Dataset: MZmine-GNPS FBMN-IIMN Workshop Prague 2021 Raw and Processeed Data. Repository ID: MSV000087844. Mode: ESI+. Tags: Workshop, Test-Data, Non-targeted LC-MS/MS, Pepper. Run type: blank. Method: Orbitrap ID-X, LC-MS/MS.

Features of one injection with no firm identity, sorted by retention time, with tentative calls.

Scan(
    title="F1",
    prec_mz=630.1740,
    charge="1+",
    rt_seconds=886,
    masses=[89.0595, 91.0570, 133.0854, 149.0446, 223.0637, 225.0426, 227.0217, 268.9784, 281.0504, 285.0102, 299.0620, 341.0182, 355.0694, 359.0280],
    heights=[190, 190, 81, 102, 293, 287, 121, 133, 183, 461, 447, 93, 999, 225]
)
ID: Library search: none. Formula: undetermined.

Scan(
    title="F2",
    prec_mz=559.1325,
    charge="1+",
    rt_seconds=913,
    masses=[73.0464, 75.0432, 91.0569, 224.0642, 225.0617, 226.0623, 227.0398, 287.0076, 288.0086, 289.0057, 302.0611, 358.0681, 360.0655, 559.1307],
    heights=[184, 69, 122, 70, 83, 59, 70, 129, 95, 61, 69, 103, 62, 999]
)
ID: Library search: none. Formula: undetermined.

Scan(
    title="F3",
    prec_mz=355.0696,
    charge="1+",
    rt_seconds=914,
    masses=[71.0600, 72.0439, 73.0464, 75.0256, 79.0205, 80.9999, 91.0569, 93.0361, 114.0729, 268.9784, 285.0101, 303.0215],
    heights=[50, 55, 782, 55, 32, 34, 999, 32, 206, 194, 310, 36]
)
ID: Reads as siloxane background ion.

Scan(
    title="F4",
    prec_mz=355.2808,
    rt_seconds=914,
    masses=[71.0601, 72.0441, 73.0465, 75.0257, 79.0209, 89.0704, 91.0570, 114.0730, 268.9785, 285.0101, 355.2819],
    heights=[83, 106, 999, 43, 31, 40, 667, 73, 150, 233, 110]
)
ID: Reads as siloxane background ion.

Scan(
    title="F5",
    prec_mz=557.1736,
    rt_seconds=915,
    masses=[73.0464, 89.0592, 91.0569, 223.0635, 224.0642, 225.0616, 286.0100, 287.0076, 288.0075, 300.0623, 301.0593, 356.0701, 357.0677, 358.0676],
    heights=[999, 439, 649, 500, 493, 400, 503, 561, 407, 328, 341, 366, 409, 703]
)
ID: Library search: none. Formula: undetermined.

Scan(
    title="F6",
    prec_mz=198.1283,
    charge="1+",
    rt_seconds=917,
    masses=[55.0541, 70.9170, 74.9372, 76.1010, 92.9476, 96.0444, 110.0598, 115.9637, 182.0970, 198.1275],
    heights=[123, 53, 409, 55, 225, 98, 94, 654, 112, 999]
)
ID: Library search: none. Formula: undetermined.

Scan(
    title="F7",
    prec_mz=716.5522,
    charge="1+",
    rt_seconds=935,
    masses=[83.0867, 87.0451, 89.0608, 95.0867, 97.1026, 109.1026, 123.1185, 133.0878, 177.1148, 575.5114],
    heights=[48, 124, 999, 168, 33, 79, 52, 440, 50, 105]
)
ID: Best ion formula, uncertain: C36H78NO12+. This scan alone may not settle the call.

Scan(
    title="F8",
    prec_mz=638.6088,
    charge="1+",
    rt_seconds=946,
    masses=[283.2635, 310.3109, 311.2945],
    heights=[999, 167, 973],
    ion=["C18H35O2+", "C20H40NO+", "C20H39O2+"]
)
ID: Best ion formula, uncertain: C40H80NO4+.

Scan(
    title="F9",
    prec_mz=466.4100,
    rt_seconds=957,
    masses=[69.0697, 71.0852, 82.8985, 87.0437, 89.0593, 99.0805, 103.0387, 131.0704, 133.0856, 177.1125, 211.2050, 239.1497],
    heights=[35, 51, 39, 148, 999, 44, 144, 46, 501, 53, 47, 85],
    ion=["", "C5H11+", "", "C4H7O2+", "", "C6H11O+", "C4H7O3+", "C6H11O3+", "", "", "C14H27O+", ""]
)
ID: Ion C25H56NO6+, likely [M+NH4]+ of C25H52O6; structure open.
Possible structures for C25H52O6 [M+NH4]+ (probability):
CCCCCCCCCCCCCCCOCCOCCOCCOCCOCCO: 48%
none of these: 52%

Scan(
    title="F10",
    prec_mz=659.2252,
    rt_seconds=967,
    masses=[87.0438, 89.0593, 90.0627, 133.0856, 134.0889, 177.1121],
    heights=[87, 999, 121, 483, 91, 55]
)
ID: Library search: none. Formula: undetermined.

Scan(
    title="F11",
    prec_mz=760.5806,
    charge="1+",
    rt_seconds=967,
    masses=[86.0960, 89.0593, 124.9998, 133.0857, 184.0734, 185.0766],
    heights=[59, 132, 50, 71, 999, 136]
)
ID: Reads as siloxane background ion. This scan alone may not settle the call.

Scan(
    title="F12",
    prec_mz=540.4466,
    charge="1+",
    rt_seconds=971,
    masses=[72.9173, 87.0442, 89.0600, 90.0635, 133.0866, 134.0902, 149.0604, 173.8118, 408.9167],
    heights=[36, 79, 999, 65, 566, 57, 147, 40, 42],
    ion=["", "C4H7O2+", "", "", "", "", "", "", ""]
)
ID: Ion C28H62NO8+, likely [M+NH4]+ of C28H58O8; structure open. Class: Organooxygen compounds. This scan alone may not settle the call.
Possible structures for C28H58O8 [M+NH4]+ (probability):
CCCCCCCCCCCCCCOCCOCCOCCOCCOCCOCCOCCO: 42%
none of these: 58%

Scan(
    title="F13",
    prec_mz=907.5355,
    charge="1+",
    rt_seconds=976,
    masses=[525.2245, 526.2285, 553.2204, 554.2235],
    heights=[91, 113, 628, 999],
    ion=["", "C29H33N3NaO5+", "", "C30H33N3NaO6+"]
)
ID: Best ion formula, uncertain: C55H72N4NaO6+.
Possible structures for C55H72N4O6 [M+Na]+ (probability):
Pheophytin-b, C=Cc1c(C)c2cc3nc(c4c5[nH]c(cc6nc(cc1[nH]2)C(C=O)=C6CC)c(C)c5C(=O)C4C(=O)OC)C(CCC(=O)OCC=C(C)CCCC(C)CCCC(C)CCCC(C)C)C3C: 13%
none of these: 87%

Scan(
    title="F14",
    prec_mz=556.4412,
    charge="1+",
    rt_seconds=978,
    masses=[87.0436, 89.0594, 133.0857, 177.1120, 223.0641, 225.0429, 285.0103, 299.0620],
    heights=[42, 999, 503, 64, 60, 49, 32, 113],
    ion=["C4H7O2+", "C4H9O2+", "C6H13O3+", "C8H17O4+", "", "", "", ""]
)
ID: Likely Octaethylene glycol monododecyl ether, CCCCCCCCCCCCOCCOCCOCCOCCOCCOCCOCCOCCO or a close isomer (C28H58O9, [M+NH4]+). Class: Organooxygen compounds.
Possible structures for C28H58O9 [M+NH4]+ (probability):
Octaethylene glycol monododecyl ether, CCCCCCCCCCCCOCCOCCOCCOCCOCCOCCOCCOCCO: 71%
none of these: 29%

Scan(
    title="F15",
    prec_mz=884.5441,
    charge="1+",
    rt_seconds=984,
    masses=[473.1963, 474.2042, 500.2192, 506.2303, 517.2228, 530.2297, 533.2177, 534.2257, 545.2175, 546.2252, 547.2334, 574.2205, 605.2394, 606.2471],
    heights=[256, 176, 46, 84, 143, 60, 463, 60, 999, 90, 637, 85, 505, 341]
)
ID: Best ion formula, uncertain: C55H71N4O6+. What was isolated is the M+1 isotope of that ion.
